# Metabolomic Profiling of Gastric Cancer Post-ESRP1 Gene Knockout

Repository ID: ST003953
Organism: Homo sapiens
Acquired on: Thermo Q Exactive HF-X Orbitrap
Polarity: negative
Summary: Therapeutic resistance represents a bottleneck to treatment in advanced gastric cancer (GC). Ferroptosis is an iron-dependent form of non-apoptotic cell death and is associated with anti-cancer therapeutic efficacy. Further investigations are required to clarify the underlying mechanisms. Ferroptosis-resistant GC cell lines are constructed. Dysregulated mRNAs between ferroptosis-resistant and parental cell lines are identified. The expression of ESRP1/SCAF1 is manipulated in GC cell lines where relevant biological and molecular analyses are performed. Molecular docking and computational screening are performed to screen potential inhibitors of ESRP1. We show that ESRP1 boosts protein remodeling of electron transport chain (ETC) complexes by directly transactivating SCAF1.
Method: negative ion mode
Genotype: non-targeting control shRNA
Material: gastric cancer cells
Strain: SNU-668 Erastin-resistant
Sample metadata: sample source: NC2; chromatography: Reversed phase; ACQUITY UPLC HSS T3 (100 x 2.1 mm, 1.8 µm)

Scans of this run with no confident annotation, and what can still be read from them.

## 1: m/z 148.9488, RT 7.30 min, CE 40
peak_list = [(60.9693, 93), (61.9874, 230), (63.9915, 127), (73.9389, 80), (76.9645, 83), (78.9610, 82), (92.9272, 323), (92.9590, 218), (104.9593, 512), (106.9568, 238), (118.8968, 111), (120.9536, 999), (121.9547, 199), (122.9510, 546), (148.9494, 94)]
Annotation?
Likely inorganic or metal-containing ion. Estimated probability 0.80.

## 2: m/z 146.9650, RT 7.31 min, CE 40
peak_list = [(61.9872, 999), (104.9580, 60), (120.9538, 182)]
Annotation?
Likely inorganic or metal-containing ion. Estimated probability 0.65.

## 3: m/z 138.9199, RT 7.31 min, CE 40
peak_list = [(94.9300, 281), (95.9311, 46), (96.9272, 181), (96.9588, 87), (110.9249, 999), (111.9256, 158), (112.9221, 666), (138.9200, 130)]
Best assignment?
Likely inorganic or metal-containing ion. Estimated probability 0.80.

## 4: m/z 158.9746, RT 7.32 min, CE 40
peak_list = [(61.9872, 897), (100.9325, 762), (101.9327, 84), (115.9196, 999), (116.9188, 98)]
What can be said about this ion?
Likely inorganic or metal-containing ion. Estimated probability 0.80.

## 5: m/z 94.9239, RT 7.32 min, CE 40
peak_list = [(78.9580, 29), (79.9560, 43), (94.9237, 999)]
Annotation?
Likely inorganic or metal-containing ion. This scan alone may not settle the call. Estimated probability 0.78.

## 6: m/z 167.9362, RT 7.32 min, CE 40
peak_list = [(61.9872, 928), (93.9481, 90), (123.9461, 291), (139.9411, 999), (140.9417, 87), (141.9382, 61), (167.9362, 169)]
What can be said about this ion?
Likely inorganic or metal-containing ion. Estimated probability 0.80.

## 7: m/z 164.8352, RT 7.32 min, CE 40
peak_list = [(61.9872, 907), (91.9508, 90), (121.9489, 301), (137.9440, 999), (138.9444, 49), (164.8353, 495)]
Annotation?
Likely inorganic or metal-containing ion. Estimated probability 0.80.

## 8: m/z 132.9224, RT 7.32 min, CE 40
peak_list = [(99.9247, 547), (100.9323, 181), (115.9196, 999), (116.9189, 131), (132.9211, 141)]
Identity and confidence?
Likely inorganic or metal-containing ion. Estimated probability 0.80. The spectrum may be mixed.
